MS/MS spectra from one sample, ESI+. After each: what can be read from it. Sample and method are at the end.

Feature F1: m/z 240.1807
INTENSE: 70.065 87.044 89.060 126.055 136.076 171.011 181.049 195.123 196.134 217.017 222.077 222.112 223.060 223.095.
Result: Ion formula C10H26NO5+; adduct and structure open. A better scan would help confirm this. Elutes at 0.5 min.

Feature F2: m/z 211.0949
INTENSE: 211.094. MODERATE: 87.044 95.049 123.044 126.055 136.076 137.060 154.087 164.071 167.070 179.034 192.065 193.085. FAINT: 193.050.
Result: Tentative composition C9H16NaO4+. The call may need more than this one scan. Elutes at 0.5 min.

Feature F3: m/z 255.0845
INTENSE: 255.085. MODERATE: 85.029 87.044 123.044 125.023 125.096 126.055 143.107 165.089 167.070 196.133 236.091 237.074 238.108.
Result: Losses from the precursor: H2O to 237.074. Fragments with one fitting formula: 143.107 C8H15O2+, 126.055 C6H8NO2+, 125.096 C8H13O+, 125.023 C6H5O3+, 87.044 C4H7O2+, 85.029 C4H5O2+. Elutes at 0.5 min.

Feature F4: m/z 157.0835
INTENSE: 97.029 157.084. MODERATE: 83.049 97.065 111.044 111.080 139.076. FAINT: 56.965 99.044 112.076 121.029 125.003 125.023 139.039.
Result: Tentative composition C6H14NaO3+. A better scan would help confirm this. Elutes at 0.5 min.

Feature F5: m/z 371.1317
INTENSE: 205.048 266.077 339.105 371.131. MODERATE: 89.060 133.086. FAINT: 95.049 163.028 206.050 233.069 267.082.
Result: Losses from the precursor: CH4O to 339.105. Fragments with one fitting formula: 133.086 C6H13O3+, 89.060 C4H9O2+. Elutes at 0.5 min.

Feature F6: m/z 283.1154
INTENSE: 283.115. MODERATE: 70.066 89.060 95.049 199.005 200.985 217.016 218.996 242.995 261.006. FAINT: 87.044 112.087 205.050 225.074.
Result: Fragments with one fitting formula: 112.087 C5H10N3+, 95.049 C6H7O+, 89.060 C4H9O2+, 87.044 C4H7O2+, 70.066 C4H8N+. Elutes at 0.5 min.

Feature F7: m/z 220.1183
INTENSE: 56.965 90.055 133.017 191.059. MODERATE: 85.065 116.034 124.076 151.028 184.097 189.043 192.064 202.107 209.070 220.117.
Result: [M+H]+ of C9H17NO5; probably pantothenic acid, CC(C)(CO)C(O)C(=O)NCCC(=O)O or a near isomer. Elutes at 0.5 min.

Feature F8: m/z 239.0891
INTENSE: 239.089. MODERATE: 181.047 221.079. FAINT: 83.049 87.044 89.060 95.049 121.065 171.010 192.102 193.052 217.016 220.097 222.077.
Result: Tentative composition C10H16NaO5+. Elutes at 0.6 min.
Annotated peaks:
239.089 = precursor
221.079 = C10H14NaO4+
181.047 = C7H10NaO4+
121.065 = C8H9O+
95.049 = C6H7O+
89.060 = C4H9O2+
87.044 = C4H7O2+
83.049 = C5H7O+

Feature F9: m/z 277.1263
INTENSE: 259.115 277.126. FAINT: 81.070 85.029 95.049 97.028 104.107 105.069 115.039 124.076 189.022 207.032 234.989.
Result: C10H22NaO7+; most likely C10H22O7 as [M+Na]+. No structure assigned. Elutes at 0.6 min.
Annotated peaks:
277.126 = precursor
259.115 = C10H20NaO6+

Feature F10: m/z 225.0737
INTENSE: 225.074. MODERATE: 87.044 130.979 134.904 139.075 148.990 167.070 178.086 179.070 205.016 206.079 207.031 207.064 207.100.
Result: Ion formula C9H14NaO5+; adduct and structure open. Another ion of the same compound would help confirm this. Elutes at 0.6 min.

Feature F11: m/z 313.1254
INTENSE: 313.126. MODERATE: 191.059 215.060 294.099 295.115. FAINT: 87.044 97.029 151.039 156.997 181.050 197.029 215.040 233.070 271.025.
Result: Losses from the precursor: H2O to 295.115. Fragments with one fitting formula: 97.029 C5H5O2+, 87.044 C4H7O2+. Elutes at 0.6 min.

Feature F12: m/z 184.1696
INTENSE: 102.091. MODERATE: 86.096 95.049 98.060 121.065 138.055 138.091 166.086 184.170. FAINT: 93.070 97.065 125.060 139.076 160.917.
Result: C11H22NO+; most likely C11H21NO as [M+H]+. No structure assigned. Elutes at 0.6 min.
Annotated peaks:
184.170 = precursor
102.091 = C5H12NO+
98.060 = C5H8NO+
97.065 = C6H9O+
95.049 = C6H7O+
86.096 = C5H12N+

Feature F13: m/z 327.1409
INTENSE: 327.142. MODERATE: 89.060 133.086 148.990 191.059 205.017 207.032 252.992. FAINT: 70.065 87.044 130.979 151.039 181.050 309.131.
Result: Losses from the precursor: H2O to 309.131. Fragments with one fitting formula: 133.086 C6H13O3+, 89.060 C4H9O2+, 87.044 C4H7O2+, 70.065 C4H8N+. Elutes at 0.6 min.

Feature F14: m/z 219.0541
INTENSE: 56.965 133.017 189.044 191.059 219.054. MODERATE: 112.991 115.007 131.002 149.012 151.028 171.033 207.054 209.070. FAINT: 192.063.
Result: Likely calcium adduct ion: CaC7H15O5+. Elutes at 0.6 min.

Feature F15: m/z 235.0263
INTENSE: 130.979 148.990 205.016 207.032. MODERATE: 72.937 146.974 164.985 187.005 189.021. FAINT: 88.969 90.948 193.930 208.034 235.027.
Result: Likely iron adduct ion: FeC7H15O5+. Elutes at 0.6 min.

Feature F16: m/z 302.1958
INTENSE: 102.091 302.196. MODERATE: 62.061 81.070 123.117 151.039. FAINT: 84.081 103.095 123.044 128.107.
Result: Tentatively CC1(C)CC(OC(=O)CCC(=O)O)CC(C)(C)N1CCO (C15H27NO5, [M+H]+). Elutes at 0.6 min.
Possible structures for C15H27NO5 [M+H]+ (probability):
CC1(C)CC(OC(=O)CCC(=O)O)CC(C)(C)N1CCO: 65%
CC1(C)CC(O)CC(C)(C)N1CCOC(=O)CCC(=O)O: 5%
CCON1C(C)(C)CC(OC(=O)CCC(=O)O)CC1(C)C: 4%
CC(O)N1C(C)(C)CC(OC(=O)CCC(=O)O)CC1(C)C: 3%
other: 23%
Annotated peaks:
302.196 = precursor
151.039 = C8H7O3+
123.117 = C9H15+
102.091 = C5H12NO+
81.070 = C6H9+
62.061 = C2H8NO+

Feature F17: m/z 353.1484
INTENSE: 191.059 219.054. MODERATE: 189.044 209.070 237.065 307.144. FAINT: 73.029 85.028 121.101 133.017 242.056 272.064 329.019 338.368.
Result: Tentative formulas, best first: C12H25N4O6S+ (84% of fragment height). Losses from the precursor: CH2O2 to 307.144. Elutes at 0.6 min.

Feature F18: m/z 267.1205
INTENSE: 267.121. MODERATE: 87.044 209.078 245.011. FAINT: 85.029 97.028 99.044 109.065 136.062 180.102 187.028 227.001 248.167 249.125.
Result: Tentative composition C12H20NaO5+. Elutes at 0.6 min.
Annotated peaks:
267.121 = precursor
209.078 = C9H14NaO4+
109.065 = C7H9O+
99.044 = C5H7O2+
97.028 = C5H5O2+
87.044 = C4H7O2+
85.029 = C4H5O2+

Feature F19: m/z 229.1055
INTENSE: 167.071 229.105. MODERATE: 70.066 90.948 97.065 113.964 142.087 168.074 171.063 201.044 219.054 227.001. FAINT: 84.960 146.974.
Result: Fragments with one fitting formula: 97.065 C6H9O+, 70.066 C4H8N+. Elutes at 0.6 min.

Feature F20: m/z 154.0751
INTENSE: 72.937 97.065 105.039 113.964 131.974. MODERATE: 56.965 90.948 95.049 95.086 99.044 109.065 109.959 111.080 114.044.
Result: Fragments with one fitting formula: 109.065 C7H9O+, 99.044 C5H7O2+, 97.065 C6H9O+, 95.049 C6H7O+. Elutes at 0.6 min.

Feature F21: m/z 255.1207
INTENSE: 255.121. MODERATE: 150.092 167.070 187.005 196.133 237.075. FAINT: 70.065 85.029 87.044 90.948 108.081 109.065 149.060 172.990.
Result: Fragments with one fitting formula: 150.092 C9H12NO+, 108.081 C7H10N+, 87.044 C4H7O2+, 85.029 C4H5O2+, 70.065 C4H8N+. Elutes at 0.6 min.

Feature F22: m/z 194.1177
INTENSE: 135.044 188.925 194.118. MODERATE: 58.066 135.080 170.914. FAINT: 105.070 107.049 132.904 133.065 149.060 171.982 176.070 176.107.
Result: Tentatively (4-carboxyphenyl)methyl-trimethylazanium, C[N+](C)(C)Cc1ccc(C(=O)O)cc1 or a related isomer (C11H16NO2, [M]+). Elutes at 0.7 min.
Possible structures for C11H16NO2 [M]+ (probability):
(4-carboxyphenyl)methyl-trimethylazanium, C[N+](C)(C)Cc1ccc(C(=O)O)cc1: 48%
(3-carboxyphenyl)methyl-trimethylazanium, C[N+](C)(C)Cc1cccc(C(=O)O)c1: 3%
other: 49%
Annotated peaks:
194.118 = precursor
176.107 = C11H14NO+
149.060 = C9H9O2+
135.080 = C9H11O+
135.044 = C8H7O2+
133.065 = C9H9O+
107.049 = C7H7O+
105.070 = C8H9+
58.066 = C3H8N+

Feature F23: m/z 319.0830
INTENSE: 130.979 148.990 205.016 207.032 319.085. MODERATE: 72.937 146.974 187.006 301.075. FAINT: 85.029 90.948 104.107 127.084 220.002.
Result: Likely iron adduct ion: FeC12H23O6+. Elutes at 0.7 min.

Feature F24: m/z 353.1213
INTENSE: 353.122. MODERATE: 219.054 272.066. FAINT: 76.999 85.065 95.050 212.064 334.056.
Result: Fragments with one fitting formula: 95.050 C6H7O+, 85.065 C5H9O+. Elutes at 0.7 min.

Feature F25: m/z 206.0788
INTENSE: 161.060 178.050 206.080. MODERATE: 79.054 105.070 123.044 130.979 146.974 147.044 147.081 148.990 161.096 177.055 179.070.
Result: Ion formula C9H13NNaO3+; adduct and structure open. Another ion of the same compound would help confirm this. Elutes at 0.7 min.

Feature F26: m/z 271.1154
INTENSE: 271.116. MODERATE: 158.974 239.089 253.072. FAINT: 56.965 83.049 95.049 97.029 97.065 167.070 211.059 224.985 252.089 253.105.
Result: Tentative composition C11H20NaO6+. Another ion of the same compound would help confirm this. Elutes at 0.7 min.
Annotated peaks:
271.116 = precursor
253.105 = C11H18NaO5+
239.089 = C10H16NaO5+
211.059 = C8H12NaO5+
167.070 = C9H11O3+
97.065 = C6H9O+
97.029 = C5H5O2+
95.049 = C6H7O+
83.049 = C5H7O+

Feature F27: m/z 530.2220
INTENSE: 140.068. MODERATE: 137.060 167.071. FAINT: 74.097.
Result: Tentative composition C24H36NO12+. Another ion of the same compound would help confirm this. Some main peaks are unassigned, so the spectrum may be mixed. Elutes at 0.7 min.

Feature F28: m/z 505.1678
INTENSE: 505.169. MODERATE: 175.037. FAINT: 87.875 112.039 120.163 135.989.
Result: C23H30NaO11+; most likely C23H30O11 as [M+Na]+. No structure assigned. A better scan would help confirm this. Elutes at 0.7 min.
Annotated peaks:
505.169 = precursor
175.037 = C8H8NaO3+

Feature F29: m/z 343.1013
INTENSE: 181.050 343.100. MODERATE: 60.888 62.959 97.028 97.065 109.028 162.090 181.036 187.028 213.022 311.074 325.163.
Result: Tentative formulas, best first: C9H20N4O8P+ (71% of fragment height). Losses from the precursor: C6H10O5 to 181.050. Fragments with one fitting formula: 109.028 C6H5O2+, 97.065 C6H9O+, 97.028 C5H5O2+. Elutes at 0.7 min.

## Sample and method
Instrument: Q Exactive
Study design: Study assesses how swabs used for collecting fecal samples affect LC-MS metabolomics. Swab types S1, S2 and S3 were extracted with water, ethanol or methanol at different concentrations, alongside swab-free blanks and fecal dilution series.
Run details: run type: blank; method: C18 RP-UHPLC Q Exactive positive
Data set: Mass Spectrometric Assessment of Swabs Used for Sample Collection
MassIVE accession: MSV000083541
